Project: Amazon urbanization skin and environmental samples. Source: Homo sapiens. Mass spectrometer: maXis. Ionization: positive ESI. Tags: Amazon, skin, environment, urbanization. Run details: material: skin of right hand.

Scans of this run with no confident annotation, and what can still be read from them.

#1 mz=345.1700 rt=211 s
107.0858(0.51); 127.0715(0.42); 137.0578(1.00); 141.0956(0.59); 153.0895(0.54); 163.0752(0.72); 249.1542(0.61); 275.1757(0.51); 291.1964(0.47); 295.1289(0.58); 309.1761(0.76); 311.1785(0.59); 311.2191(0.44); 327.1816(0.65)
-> Tentative composition C20H25O5+. Some main peaks are unassigned, so the spectrum may be mixed.

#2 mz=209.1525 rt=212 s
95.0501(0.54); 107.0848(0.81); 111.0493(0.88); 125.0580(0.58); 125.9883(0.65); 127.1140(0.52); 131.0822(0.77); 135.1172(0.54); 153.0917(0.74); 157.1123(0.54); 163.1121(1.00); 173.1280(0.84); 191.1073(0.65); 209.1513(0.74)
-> Tentative composition C13H21O2+. A better scan would help confirm this. Some main peaks are unassigned, so the spectrum may be mixed.

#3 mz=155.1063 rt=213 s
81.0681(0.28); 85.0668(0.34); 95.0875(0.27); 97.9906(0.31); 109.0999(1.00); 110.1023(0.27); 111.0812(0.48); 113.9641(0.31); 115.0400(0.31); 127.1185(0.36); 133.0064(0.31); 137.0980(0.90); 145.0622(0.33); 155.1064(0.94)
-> Ion formula C9H15O2+; adduct and structure open. Some main peaks are unassigned, so the spectrum may be mixed.

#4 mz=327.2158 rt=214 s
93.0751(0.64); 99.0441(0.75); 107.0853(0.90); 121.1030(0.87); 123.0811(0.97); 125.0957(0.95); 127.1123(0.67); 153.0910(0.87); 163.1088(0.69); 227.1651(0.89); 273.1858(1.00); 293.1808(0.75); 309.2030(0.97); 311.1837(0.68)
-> Tentative composition C18H31O5+.

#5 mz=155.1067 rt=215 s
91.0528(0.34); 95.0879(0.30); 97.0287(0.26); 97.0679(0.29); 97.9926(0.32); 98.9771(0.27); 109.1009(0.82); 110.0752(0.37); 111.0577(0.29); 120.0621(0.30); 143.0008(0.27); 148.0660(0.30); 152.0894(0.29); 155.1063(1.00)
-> Ion formula C9H15O2+; adduct and structure open. Some main peaks are unassigned, so the spectrum may be mixed.

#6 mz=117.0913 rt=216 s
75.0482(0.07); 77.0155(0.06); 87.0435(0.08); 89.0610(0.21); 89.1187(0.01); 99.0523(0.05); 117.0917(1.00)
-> Tentative composition C6H13O2+. The call may need more than this one scan.

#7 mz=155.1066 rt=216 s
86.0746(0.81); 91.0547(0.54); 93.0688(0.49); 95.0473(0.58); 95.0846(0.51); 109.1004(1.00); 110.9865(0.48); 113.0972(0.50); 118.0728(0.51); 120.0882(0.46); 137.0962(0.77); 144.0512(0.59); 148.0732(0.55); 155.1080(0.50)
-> Ion formula C9H15O2+; adduct and structure open.

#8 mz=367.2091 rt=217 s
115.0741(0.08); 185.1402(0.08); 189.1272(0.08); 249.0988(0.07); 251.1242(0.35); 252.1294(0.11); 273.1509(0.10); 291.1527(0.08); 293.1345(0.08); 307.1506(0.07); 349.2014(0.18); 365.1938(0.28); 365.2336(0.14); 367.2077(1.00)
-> Tentative composition C18H32NaO6+.

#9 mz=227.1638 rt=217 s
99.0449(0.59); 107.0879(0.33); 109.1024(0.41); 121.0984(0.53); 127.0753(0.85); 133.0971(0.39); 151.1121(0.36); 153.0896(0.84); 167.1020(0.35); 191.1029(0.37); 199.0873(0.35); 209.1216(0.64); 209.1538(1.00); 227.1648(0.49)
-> Neutral losses: H2O to 209.1538. Small ions: 99.0449 C5H7O2+. No confident formula. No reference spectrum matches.

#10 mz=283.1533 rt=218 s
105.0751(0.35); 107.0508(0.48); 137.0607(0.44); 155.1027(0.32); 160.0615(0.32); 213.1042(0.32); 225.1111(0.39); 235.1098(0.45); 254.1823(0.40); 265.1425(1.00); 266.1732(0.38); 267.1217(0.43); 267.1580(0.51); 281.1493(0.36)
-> Neutral losses: H2O to 265.1425. Small ions: 137.0607 C8H9O2+. No confident formula. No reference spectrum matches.

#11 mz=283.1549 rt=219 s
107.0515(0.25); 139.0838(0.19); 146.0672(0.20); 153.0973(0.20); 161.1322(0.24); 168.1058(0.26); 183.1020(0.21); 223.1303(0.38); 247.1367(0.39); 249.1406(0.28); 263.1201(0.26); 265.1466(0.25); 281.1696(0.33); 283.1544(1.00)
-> Tentative composition C15H23O5+. Some main peaks are unassigned, so the spectrum may be mixed.

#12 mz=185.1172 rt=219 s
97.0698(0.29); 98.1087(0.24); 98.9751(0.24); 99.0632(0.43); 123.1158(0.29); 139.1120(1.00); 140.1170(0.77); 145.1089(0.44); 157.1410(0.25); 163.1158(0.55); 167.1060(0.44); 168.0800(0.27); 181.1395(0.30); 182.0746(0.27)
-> Likely formula C10H16O3 ([M+H]+, ion C10H17O3+). Some main peaks are unassigned, so the spectrum may be mixed.

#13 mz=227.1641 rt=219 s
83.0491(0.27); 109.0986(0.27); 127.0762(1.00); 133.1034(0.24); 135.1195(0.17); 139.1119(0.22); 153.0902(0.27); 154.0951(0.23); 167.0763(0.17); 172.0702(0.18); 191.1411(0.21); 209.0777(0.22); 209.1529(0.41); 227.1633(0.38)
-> Ion formula C13H23O3+; adduct and structure open. Some main peaks are unassigned, so the spectrum may be mixed.

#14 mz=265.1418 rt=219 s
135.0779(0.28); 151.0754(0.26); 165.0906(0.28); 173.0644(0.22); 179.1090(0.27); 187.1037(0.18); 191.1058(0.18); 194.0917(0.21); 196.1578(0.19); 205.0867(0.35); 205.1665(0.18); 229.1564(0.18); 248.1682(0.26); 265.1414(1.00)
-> Tentative composition C15H21O4+. Another ion of the same compound would help confirm this. Some main peaks are unassigned, so the spectrum may be mixed.

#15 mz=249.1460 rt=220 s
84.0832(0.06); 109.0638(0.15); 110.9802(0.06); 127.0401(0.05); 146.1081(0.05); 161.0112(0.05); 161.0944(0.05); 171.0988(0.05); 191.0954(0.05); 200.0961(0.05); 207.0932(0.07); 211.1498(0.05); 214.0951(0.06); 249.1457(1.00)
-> [M+Na]+ of C13H22O3; best candidate, uncertain: Methyl dihydrojasmonate, CCCCCC1C(=O)CCC1CC(=O)OC.
